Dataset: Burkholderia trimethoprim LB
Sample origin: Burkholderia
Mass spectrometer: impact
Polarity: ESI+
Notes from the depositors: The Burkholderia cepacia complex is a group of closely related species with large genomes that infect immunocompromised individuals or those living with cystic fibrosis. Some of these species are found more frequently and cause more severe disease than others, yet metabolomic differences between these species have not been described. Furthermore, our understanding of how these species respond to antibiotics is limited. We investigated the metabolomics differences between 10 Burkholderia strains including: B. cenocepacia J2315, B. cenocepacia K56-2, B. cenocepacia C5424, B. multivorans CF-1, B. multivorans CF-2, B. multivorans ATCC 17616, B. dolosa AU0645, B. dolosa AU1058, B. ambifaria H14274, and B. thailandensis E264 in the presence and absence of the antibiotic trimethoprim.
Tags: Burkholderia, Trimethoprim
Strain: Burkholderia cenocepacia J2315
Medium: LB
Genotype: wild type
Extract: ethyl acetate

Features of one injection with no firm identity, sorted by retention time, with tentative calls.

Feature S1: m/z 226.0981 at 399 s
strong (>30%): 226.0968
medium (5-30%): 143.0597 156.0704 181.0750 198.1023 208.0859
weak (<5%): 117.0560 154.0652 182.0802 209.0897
Tentative composition C13H12N3O+. This spectrum alone may not be enough to confirm it.
Assigned peaks: 143.0597: C9H7N2+ loss of C4H5NO | 154.0652: C11H8N+ loss of C2H4N2O | 181.0750: C12H9N2+ loss of CH3NO | 198.1023: C12H12N3+ loss of CO | 208.0859: C13H10N3+ loss of H2O | 226.0968: C13H12N3O+ precursor

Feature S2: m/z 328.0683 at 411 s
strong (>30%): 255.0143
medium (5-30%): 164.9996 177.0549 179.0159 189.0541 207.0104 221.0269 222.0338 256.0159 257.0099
Probably not a sample metabolite as such: calcium adduct ion, CaC16H18NO2S+.

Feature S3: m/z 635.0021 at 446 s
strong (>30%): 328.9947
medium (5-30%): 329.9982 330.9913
Tentative formulas, best first: C13H21N2O23P2+ (100% of fragment height).

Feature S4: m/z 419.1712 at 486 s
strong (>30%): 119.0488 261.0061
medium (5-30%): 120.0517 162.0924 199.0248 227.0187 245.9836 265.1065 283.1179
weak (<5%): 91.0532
C22H27O8+; most likely C22H26O8 as [M+H]+. No structure assigned.
Assigned peaks: 91.0532: C7H7+ | 119.0488: C8H7O+ | 227.0187: C9H7O7+ | 265.1065: C14H17O5+ | 283.1179: C14H19O6+

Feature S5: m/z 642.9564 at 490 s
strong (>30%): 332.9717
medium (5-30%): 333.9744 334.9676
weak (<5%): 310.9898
Likely inorganic or metal-containing ion.

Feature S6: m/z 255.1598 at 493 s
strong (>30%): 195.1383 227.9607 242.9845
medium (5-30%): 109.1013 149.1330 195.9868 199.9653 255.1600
Ion formula C14H23O4+; adduct and structure open. This scan alone may not settle the call. Much of the strong signal is not assigned to this ion.

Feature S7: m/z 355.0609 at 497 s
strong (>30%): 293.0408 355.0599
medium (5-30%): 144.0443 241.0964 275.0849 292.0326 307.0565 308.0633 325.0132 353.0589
C15H19N2O2S3+; most likely C15H18N2O2S3 as [M+H]+. No structure assigned.
Assigned peaks: 144.0443: C9H6NO+ | 275.0849: C14H15N2O2S+ loss of CH4S2 | 292.0326: C13H12N2O2S2+• | 293.0408: C13H13N2O2S2+ loss of C2H6S | 307.0565: C14H15N2O2S2+ loss of CH4S | 325.0132: C13H13N2O2S3+ loss of C2H6 | 355.0599: C15H19N2O2S3+ precursor

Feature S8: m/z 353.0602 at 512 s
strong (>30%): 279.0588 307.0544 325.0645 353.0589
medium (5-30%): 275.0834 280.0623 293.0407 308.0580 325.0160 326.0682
Losses from the precursor: CO to 325.0645, CH2O2 to 307.0544, C2H2O3 to 279.0588. Tentative formulas, best first: C12H14N2NaO9+ (62% of fragment height). The first would be C12H14N2O9 as [M+Na]+. If C12H14N2NaO9+: fragment formulas: 325.0645 C11H14N2NaO8+, 307.0544 C11H12N2NaO7+, 293.0407 C12H9N2O7+, 279.0588 C10H12N2NaO6+.

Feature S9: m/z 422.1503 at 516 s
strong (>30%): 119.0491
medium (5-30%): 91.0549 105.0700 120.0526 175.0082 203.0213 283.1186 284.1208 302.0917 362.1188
By mass alone: 105.0700 C8H9+.

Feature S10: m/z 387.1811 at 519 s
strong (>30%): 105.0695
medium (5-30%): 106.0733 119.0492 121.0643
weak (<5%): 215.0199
[M+H]+ of C22H26O6; best candidate, uncertain: Cc1ccc(C2OC3COC(c4ccc(C)cc4)OC3C(C(O)CO)O2)cc1.
Candidates for C22H26O6 [M+H]+, with the chance of each: Cc1ccc(C2OC3COC(c4ccc(C)cc4)OC3C(C(O)CO)O2)cc1 0.51 | Cc1ccc(C2OCC(C3OC(c4ccc(C)cc4)OC3C(O)CO)O2)cc1 0.05 | Cc1ccc(C2OCC(C(O)C(O)C3COC(c4ccc(C)cc4)O3)O2)cc1 0.04 | something else 0.40
Assigned peaks: 105.0695: C8H9+ | 119.0492: C8H7O+ | 121.0643: C8H9O+

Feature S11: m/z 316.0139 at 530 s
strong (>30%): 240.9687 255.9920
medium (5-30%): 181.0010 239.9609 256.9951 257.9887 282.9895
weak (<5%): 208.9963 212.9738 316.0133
Tentative composition C12H14NO3S3+.
Assigned peaks: 239.9609: C9H6NOS3+ loss of C3H8O2 | 240.9687: C9H7NOS3+• | 255.9920: C10H10NOS3+ loss of C2H4O2 | 316.0133: C12H14NO3S3+ precursor

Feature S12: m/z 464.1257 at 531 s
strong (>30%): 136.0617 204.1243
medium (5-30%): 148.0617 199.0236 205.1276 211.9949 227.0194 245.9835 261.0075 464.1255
By mass alone: 148.0617 C6H6N5+, 136.0617 C5H6N5+. Commonly read as 136.0617 (protonated adenine), though other structures fit.

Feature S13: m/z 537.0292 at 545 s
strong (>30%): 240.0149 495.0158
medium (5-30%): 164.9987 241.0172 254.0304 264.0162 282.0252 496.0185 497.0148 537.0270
Losses from the precursor: C2H2O to 495.0158.

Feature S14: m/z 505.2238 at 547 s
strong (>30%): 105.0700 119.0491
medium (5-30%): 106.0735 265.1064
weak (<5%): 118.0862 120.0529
By mass alone: 105.0700 C8H9+. Tentative formulas, best first: C18H37N2O14+ (100% of fragment height).

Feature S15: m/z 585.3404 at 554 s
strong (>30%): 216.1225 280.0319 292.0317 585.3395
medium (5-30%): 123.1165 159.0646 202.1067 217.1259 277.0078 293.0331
By mass alone: 123.1165 C9H15+.

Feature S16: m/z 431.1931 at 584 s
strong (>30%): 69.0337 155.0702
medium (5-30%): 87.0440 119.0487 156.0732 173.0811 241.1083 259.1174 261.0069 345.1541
C20H31O10+; most likely C20H30O10 as [M+H]+. No structure assigned. Class: Carboxylic acids and derivatives.
Candidates for C20H30O10 [M+H]+, with the chance of each: CC1CC(=O)OC(C)CC(=O)OC(C)CC(=O)OC(C)CC(=O)OC(C)CC(=O)O1 0.55 | something else 0.45
Assigned peaks: 69.0337: C4H5O+ | 87.0440: C4H7O2+ | 119.0487: C8H7O+ | 155.0702: C8H11O3+ | 173.0811: C8H13O4+ | 259.1174: C12H19O6+ | 345.1541: C16H25O8+ loss of C4H6O2

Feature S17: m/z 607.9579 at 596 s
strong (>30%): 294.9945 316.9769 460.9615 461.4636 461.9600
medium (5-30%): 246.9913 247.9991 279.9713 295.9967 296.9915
Likely inorganic or metal-containing ion.

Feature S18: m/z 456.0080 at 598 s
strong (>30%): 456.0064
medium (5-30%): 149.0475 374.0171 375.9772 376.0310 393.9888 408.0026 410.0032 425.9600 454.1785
Losses from the precursor: CH4S to 408.0026. Tentative formulas, best first: C19H16Cl2NO6S+ (85% of fragment height).

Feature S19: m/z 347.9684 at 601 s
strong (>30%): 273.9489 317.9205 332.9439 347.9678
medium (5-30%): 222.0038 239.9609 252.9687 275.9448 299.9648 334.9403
Likely inorganic or metal-containing ion.

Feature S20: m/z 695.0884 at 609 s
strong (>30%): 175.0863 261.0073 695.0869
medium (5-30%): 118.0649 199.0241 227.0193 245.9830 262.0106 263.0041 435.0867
By mass alone: 118.0649 C8H8N+.

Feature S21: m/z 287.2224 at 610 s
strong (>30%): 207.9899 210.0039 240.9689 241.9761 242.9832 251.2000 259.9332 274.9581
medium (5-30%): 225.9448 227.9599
Tentative composition C16H31O4+. Much of the strong signal is not assigned to this ion.

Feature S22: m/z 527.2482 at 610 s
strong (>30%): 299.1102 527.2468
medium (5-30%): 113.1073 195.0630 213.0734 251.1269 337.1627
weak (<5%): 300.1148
C24H40NaO11+; most likely C24H40O11 as [M+Na]+. No structure assigned.
Assigned peaks: 195.0630: C8H12NaO4+ | 213.0734: C8H14NaO5+ | 251.1269: C14H19O4+ | 299.1102: C12H20NaO7+ | 337.1627: C16H26NaO6+ | 527.2468: C24H40NaO11+ precursor

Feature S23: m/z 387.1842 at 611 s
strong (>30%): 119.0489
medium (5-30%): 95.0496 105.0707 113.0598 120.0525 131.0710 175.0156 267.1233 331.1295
By mass alone: 113.0598 C6H9O2+, 95.0496 C6H7O+.

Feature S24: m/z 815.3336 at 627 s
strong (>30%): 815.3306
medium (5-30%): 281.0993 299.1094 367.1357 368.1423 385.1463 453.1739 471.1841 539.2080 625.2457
[M+Na]+ of C36H56O19, probably CC(O)CC(=O)OC(C)CC(=O)OC(C)CC(=O)OC(C)CC(=O)OC(C)CC(=O)OC(C)CC(=O)OC(C)CC(=O)OC(C)CC(=O)OC(C)CC(=O)O. Class: Carboxylic acids and derivatives.
Candidates for C36H56O19 [M+Na]+, with the chance of each: CC(O)CC(=O)OC(C)CC(=O)OC(C)CC(=O)OC(C)CC(=O)OC(C)CC(=O)OC(C)CC(=O)OC(C)CC(=O)OC(C)CC(=O)OC(C)CC(=O)O 0.79 | something else 0.21
Assigned peaks: 281.0993: C12H18NaO6+ | 299.1094: C12H20NaO7+ | 367.1357: C16H24NaO8+ | 385.1463: C16H26NaO9+ | 471.1841: C20H32NaO11+ | 539.2080: C24H36NaO12+ | 625.2457: C28H42NaO14+ | 815.3306: C36H56NaO19+ precursor

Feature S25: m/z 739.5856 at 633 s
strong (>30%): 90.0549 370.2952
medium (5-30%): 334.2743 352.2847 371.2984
Tentative composition C42H79N2O8+. Another ion of the same compound would help confirm this.
Assigned peaks: 90.0549: C3H8NO2+ | 334.2743: C21H36NO2+ | 352.2847: C21H38NO3+ | 370.2952: C21H40NO4+

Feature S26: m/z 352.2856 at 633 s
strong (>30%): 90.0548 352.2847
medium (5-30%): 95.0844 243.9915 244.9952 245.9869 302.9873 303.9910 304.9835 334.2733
Ion formula C21H38NO3+; adduct and structure open.

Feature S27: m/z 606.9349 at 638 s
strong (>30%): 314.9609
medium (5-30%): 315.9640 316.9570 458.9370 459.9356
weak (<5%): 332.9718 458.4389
Likely inorganic or metal-containing ion.

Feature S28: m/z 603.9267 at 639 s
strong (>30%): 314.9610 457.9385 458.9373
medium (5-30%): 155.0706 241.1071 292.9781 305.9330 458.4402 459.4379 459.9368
Likely inorganic or metal-containing ion.

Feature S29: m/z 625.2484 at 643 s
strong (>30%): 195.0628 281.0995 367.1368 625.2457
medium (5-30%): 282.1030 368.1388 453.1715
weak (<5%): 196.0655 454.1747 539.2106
[M+Na]+ of C28H42O14; best candidate, uncertain: CC1CC(=O)OC(C)CC(=O)OC(C)CC(=O)OC(C)CC(=O)OC(C)CC(=O)OC(C)CC(=O)OC(C)CC(=O)O1.
Candidates for C28H42O14 [M+Na]+, with the chance of each: CC1CC(=O)OC(C)CC(=O)OC(C)CC(=O)OC(C)CC(=O)OC(C)CC(=O)OC(C)CC(=O)OC(C)CC(=O)O1 0.59 | CCC1OC(=O)C(CC)OC(=O)C(CC)OC(=O)C(CC)OC(=O)C(CC)OC(=O)C(CC)OC(=O)C(CC)OC1=O 0.06 | something else 0.35
Assigned peaks: 195.0628: C8H12NaO4+ | 281.0995: C12H18NaO6+ | 367.1368: C16H24NaO8+ | 453.1715: C20H30NaO10+ | 625.2457: C28H42NaO14+ precursor

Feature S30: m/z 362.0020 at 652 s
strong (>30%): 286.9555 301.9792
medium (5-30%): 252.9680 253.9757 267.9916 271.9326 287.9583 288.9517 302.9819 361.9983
Likely inorganic or metal-containing ion.
